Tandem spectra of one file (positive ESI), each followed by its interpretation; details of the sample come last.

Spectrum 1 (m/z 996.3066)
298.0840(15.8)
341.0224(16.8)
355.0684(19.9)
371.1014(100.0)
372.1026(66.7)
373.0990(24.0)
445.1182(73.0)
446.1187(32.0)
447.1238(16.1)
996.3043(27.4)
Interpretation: Likely siloxane background ion. This scan alone may not settle the call. Observed at 20.6 min.

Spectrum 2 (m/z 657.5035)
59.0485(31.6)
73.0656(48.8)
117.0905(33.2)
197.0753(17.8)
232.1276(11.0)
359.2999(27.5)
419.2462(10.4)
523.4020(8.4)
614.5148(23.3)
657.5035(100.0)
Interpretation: Fragments with one fitting formula: 73.0656 C4H9O+, 59.0485 C3H7O+. Observed at 19.9 min.

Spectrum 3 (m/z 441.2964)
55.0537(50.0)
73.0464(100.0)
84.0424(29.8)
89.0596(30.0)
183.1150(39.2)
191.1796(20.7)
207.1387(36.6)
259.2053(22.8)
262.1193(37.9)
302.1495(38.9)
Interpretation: Tentative composition C26H42NaO4+. This scan alone may not settle the call. Observed at 20.7 min.
Structure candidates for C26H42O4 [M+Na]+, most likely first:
  Diisononyl phthalate, CC(C)CCCCCCOC(=O)c1ccccc1C(=O)OCCCCCCC(C)C 0.16
  other 0.84
Peaks:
  m/z 302.1495 C16H23NaO4+•
  m/z 259.2053 C18H27O+
  m/z 207.1387 C13H19O2+
  m/z 191.1796 C14H23+
  m/z 55.0537 C4H7+

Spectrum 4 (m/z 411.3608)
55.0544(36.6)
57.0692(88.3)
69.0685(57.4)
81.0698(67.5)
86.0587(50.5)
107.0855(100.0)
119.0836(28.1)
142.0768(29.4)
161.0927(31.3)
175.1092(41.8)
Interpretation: Tentative composition C29H47O+. Observed at 20.3 min.
Peaks:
  m/z 142.0768 C11H10+•
  m/z 107.0855 C8H11+
  m/z 81.0698 C6H9+
  m/z 57.0692 C4H9+
  m/z 55.0544 C4H7+

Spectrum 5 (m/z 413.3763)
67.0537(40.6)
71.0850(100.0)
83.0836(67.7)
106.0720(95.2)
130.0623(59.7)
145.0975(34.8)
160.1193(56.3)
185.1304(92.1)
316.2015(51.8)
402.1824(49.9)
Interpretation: Tentative composition C29H49O+. This scan alone may not settle the call. Some main peaks are unassigned, so the spectrum may be mixed. Observed at 18.8 min.

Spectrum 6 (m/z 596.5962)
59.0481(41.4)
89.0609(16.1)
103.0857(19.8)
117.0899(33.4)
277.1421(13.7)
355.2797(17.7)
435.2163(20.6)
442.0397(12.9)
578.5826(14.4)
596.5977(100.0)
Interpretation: Tentative composition C38H78NO3+. This scan alone may not settle the call. Observed at 19.2 min.

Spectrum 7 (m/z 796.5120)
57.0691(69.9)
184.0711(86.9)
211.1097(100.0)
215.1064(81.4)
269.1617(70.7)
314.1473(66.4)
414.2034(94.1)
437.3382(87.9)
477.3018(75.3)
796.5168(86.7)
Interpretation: A weak lead: PS 37:5, C43H74NO10P, [M+H]+. This scan alone may not settle the call. Observed at 19.0 min.
Peaks:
  m/z 796.5168 C43H75NO10P+ precursor
  m/z 477.3018 C27H44NO4P+•
  m/z 269.1617 C14H23NO4+•
  m/z 215.1064 C14H15O2+
  m/z 211.1097 C8H20O4P+
  m/z 57.0691 C4H9+

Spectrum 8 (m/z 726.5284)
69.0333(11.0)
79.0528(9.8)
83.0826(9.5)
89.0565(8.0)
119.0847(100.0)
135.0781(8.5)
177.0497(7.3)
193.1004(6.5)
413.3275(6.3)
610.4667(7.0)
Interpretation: Fragments with one fitting formula: 119.0847 C9H11+. Observed at 20.5 min.

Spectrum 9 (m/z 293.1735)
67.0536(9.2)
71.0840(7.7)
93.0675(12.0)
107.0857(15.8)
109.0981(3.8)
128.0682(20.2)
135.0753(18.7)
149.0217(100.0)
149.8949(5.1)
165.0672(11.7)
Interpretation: Composition C17H25O4+; not identified further. This scan alone may not settle the call. Some main peaks are unassigned, so the spectrum may be mixed. Observed at 20.6 min.

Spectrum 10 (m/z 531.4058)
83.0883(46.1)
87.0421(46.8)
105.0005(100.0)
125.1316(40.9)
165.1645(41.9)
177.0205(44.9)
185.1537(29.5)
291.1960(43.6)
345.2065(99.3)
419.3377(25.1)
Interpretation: C30H59O5S+; most likely C30H58O5S as [M+H]+. No structure assigned. Observed at 18.7 min.
Structure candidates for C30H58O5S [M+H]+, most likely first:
  Didodecyl 3,3'-sulphinylbispropionate, CCCCCCCCCCCCOC(=O)CC[S+]([O-])CCC(=O)OCCCCCCCCCCCC 0.46
  CCCCCCCCCCCCOC(=O)CCSCCC(=O)OCCCCCCC(O)CCCCC 0.06
  other 0.48
Peaks:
  m/z 291.1960 C18H27O3+
  m/z 185.1537 C11H21O2+
  m/z 177.0205 C6H9O4S+
  m/z 165.1645 C12H21+
  m/z 125.1316 C9H17+
  m/z 105.0005 C3H5O2S+

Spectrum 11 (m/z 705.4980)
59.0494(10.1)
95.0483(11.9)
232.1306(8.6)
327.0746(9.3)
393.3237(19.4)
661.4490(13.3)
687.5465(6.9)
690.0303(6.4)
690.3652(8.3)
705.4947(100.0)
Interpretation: Tentative composition C45H70O4P+. This scan alone may not settle the call. Observed at 20.3 min.

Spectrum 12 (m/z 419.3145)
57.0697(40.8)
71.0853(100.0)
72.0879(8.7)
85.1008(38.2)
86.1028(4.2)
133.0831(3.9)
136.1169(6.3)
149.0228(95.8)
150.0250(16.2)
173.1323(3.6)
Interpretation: Candidate ion formulas, none certain: C26H43O4+ (59% of fragment height). If right, neutral C26H42O4, [M+H]+. Assuming C26H43O4+: fragments: 149.0228 C8H5O3+, 85.1008 C6H13+, 71.0853 C5H11+, 57.0697 C4H9+. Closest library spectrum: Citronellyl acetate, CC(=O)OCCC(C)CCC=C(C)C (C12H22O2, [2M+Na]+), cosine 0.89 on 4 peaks; too weak to name it. Observed at 20.3 min.

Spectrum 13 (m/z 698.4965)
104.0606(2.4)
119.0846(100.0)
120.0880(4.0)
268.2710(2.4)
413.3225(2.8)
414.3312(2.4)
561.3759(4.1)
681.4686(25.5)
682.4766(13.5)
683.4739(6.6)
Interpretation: C42H68NO7+; most likely C42H64O7 as [M+NH4]+. No structure assigned. Observed at 20.4 min.
Structure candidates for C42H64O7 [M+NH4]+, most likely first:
  CCCCCCCCCCCCCCCCCC(=O)OCC(O)C1OC(c2ccc(C)c(C)c2)OC2COC(c3ccc(C)c(C)c3)OC21 0.33
  other 0.67
Peaks:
  m/z 682.4766 C42H66O7+•
  m/z 681.4686 C42H65O7+ loss of NH3
  m/z 561.3759 C33H53O7+
  m/z 119.0846 C9H11+

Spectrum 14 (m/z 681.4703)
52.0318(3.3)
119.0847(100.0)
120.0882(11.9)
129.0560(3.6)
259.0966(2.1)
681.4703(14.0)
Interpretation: Tentative composition C42H65O7+. Another ion of the same compound would help confirm this. Observed at 20.3 min.
Peaks:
  m/z 681.4703 C42H65O7+ precursor
  m/z 119.0847 C9H11+

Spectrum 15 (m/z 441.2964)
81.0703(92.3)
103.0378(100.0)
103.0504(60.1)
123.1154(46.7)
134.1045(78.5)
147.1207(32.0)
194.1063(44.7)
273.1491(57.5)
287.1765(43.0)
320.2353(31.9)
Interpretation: [M+Na]+ of C26H42O4; a weak lead is Diisononyl phthalate, CC(C)CCCCCCOC(=O)c1ccccc1C(=O)OCCCCCCC(C)C or something close to it. Another ion of the same compound would help confirm this. Observed at 19.3 min.
Peaks:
  m/z 320.2353 C20H32O3+•
  m/z 273.1491 C17H21O3+
  m/z 103.0378 C4H7O3+
  m/z 81.0703 C6H9+

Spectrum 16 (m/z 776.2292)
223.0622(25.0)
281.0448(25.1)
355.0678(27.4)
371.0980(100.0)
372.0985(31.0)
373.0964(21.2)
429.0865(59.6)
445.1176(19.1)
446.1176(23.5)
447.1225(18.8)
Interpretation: Likely siloxane background ion. This scan alone may not settle the call. Observed at 18.6 min.

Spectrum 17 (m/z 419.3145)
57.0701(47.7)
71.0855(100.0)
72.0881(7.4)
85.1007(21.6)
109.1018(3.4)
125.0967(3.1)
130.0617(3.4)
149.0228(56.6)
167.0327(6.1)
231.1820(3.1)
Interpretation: Candidate ion formulas, none certain: C26H43O4+ (72% of fragment height). If right, neutral C26H42O4, [M+H]+. Assuming C26H43O4+: assigned ions: 167.0327 C8H7O4+, 149.0228 C8H5O3+, 85.1007 C6H13+, 71.0855 C5H11+, 57.0701 C4H9+. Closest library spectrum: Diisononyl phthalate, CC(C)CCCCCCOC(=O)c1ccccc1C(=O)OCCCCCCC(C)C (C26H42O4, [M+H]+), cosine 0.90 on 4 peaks; too weak to name it. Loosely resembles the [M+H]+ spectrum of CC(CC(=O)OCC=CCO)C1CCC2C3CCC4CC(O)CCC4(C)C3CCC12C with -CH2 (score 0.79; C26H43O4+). Observed at 18.5 min.

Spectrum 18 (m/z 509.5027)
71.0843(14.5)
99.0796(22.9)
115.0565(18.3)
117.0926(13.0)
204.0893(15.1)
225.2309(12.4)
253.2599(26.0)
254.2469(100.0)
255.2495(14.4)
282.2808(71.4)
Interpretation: Tentative composition C32H65N2O2+. This scan alone may not settle the call. Observed at 20.5 min.

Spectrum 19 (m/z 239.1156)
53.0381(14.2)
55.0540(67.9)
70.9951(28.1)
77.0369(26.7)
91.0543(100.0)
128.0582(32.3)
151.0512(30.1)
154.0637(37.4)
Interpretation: Fragments with one fitting formula: 91.0543 C7H7+, 55.0540 C4H7+, 53.0381 C4H5+. Commonly read as 91.0543 (benzyl or tropylium), though other structures fit. Observed at 19.5 min.

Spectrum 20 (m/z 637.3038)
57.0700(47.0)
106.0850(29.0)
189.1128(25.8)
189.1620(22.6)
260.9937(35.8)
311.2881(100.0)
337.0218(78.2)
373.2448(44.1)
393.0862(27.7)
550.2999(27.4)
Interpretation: Fragments with one fitting formula: 57.0700 C4H9+. Observed at 19.4 min.

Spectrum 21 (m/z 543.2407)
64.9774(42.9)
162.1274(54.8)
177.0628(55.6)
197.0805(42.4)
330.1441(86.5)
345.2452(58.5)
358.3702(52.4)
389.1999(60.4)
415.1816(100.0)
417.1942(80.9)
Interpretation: Fragments with one fitting formula: 162.1274 C11H16N+. Observed at 19.9 min.

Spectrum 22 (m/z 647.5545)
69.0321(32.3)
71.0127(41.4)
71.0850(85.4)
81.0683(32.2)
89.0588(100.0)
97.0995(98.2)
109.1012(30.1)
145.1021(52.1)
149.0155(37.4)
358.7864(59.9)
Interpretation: Fragments with one fitting formula: 109.1012 C8H13+, 89.0588 C4H9O2+, 71.0850 C5H11+, 71.0127 C3H3O2+. Commonly read as 89.0588 (polyethylene glycol unit), though other structures fit. Observed at 19.7 min.

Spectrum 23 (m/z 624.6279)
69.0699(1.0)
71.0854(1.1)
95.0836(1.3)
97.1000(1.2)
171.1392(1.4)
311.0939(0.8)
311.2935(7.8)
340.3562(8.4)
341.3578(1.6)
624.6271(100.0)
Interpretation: [M+H]+ of C40H81NO3; a weak lead is 2-[2-hydroxyethyl(octadecyl)amino]ethyl octadecanoate, CCCCCCCCCCCCCCCCCCN(CCO)CCOC(=O)CCCCCCCCCCCCCCCCC or something close to it. Class: Fatty Acyls. Observed at 19.4 min.
Structure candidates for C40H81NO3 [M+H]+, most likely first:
  2-[2-hydroxyethyl(octadecyl)amino]ethyl octadecanoate, CCCCCCCCCCCCCCCCCCN(CCO)CCOC(=O)CCCCCCCCCCCCCCCCC 0.66
  other 0.34
Peaks:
  m/z 624.6271 C40H82NO3+ precursor
  m/z 340.3562 C22H46NO+
  m/z 311.2935 C20H39O2+
  m/z 97.1000 C7H13+
  m/z 71.0854 C5H11+
  m/z 69.0699 C5H9+

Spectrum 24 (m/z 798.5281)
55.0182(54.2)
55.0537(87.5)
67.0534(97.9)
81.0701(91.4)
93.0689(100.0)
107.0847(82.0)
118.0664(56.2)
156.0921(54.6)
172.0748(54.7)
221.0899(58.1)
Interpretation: Tentative composition C43H77NO10P+. Observed at 19.7 min.
Peaks:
  m/z 172.0748 C11H10NO+
  m/z 156.0921 C12H12+•
  m/z 107.0847 C8H11+
  m/z 93.0689 C7H9+
  m/z 81.0701 C6H9+
  m/z 67.0534 C5H7+
  m/z 55.0537 C4H7+
  m/z 55.0182 C3H3O+

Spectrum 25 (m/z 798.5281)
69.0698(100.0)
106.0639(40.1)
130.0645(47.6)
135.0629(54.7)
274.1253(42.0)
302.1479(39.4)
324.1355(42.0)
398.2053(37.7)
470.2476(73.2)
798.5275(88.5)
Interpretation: Fragments with one fitting formula: 130.0645 C9H8N+, 69.0698 C5H9+. Commonly read as 130.0645 (indole methylene), though other structures fit. Observed at 20.6 min.

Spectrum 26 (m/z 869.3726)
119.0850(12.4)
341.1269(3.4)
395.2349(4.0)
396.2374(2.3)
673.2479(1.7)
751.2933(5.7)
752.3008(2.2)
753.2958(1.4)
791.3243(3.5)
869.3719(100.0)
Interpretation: Neutral losses: C6H6 to 791.3243. Fragments with one fitting formula: 119.0850 C9H11+. Observed at 18.5 min.

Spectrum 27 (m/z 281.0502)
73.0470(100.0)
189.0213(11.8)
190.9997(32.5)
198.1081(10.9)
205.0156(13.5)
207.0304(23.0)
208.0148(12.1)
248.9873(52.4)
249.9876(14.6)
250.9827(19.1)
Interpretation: Likely siloxane background ion. Observed at 20.8 min.

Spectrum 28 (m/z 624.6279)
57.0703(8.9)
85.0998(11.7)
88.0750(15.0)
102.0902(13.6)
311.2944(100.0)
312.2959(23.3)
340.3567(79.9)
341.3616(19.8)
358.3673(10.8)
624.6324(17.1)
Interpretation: [M+H]+ of C40H81NO3; a weak lead is 2-[2-hydroxyethyl(octadecyl)amino]ethyl octadecanoate, CCCCCCCCCCCCCCCCCCN(CCO)CCOC(=O)CCCCCCCCCCCCCCCCC or something close to it. Class: Fatty Acyls. Observed at 20.5 min.
Structure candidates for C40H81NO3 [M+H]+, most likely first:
  2-[2-hydroxyethyl(octadecyl)amino]ethyl octadecanoate, CCCCCCCCCCCCCCCCCCN(CCO)CCOC(=O)CCCCCCCCCCCCCCCCC 0.68
  other 0.32
Peaks:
  m/z 624.6324 C40H82NO3+ precursor
  m/z 358.3673 C22H48NO2+
  m/z 340.3567 C22H46NO+
  m/z 311.2944 C20H39O2+
  m/z 88.0750 C4H10NO+
  m/z 57.0703 C4H9+

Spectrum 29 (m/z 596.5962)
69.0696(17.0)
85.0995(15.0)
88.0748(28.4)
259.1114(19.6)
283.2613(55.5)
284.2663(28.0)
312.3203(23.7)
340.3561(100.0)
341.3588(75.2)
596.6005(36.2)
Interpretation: Composition C38H78NO3+; not identified further. This scan alone may not settle the call. Observed at 18.4 min.

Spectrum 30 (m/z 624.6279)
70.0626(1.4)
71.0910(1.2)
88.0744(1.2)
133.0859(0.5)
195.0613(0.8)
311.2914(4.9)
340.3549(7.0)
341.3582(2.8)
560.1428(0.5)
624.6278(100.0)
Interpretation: Composition C40H82NO3+; not identified further. This scan alone may not settle the call. Observed at 18.7 min.

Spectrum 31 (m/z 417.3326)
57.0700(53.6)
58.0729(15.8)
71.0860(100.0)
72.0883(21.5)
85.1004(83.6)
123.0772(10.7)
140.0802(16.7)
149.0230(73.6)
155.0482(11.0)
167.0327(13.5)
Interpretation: Fragments with one fitting formula: 85.1004 C6H13+, 71.0860 C5H11+, 57.0700 C4H9+. Observed at 19.5 min.

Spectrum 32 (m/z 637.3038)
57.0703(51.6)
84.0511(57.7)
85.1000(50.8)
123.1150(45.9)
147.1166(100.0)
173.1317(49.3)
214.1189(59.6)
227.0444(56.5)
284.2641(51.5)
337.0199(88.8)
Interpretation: [M+Na]+ of C23H46N6O13; a weak lead is Neomycin, NCC1OC(OC2C(CO)OC(OC3C(O)C(N)CC(N)C3OC3OC(CN)C(O)C(O)C3N)C2O)C(N)C(O)C1O or something close to it. This scan alone may not settle the call. Observed at 20.2 min.
Structure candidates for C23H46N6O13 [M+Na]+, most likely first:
  Neomycin, NCC1OC(OC2C(CO)OC(OC3C(O)C(N)CC(N)C3OC3OC(CN)C(O)C(O)C3N)C2O)C(N)C(O)C1O 0.55
  other 0.45
Peaks:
  m/z 227.0444 C12H7N2O3+
  m/z 173.1317 C13H17+
  m/z 147.1166 C11H15+
  m/z 85.1000 C6H13+
  m/z 57.0703 C4H9+

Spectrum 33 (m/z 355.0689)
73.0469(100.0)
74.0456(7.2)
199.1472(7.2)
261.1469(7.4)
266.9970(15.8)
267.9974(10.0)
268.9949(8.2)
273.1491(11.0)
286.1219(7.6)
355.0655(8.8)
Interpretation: Likely siloxane background ion. Observed at 20.6 min.

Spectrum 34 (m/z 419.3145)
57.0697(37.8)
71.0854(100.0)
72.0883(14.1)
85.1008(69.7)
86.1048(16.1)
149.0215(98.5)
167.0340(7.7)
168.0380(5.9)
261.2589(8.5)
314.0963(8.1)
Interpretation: C26H43O4+; most likely C26H42O4 as [M+H]+. No structure assigned. Class: Benzene and substituted derivatives. This scan alone may not settle the call. Observed at 19.3 min.
Structure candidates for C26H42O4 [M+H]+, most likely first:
  Bis(3,5,5-trimethylhexyl) phthalate, CC(CCOC(=O)c1ccccc1C(=O)OCCC(C)CC(C)(C)C)CC(C)(C)C 0.12
  Diisononyl phthalate, CC(C)CCCCCCOC(=O)c1ccccc1C(=O)OCCCCCCC(C)C 0.11
  CC(C)CCCCCCCOC(=O)c1ccccc1C(=O)OCCCCCC(C)C 0.03
  other 0.74
Peaks:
  m/z 261.2589 C19H33+
  m/z 167.0340 C8H7O4+
  m/z 85.1008 C6H13+
  m/z 71.0854 C5H11+
  m/z 57.0697 C4H9+

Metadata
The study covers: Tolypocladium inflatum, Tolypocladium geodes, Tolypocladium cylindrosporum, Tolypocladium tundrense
Acquired on: 6545 Q-TOF LC/MS
Preparation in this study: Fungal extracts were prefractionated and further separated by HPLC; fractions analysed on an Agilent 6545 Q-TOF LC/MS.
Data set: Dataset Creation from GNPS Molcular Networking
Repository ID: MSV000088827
